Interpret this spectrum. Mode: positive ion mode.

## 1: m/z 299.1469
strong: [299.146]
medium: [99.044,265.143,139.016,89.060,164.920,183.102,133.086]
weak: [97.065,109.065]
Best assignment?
Tentative composition C13H24NaO6+. Another ion of the same compound would help confirm this. Confidence 0.50. Elutes at 167 s.
Peak assignments: 89.060: C4H9O2+ | 97.065: C6H9O+ | 99.044: C5H7O2+ | 109.065: C7H9O+ | 133.086: C6H13O3+ | 183.102: C10H15O3+ | 299.146: C13H24NaO6+ precursor

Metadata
Sample origin: Homo sapiens
Mass spectrometer: Q Exactive
Study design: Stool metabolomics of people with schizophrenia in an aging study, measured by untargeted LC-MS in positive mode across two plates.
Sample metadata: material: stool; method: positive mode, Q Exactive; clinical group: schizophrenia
Title: Schizophrenia and aging study
Accession: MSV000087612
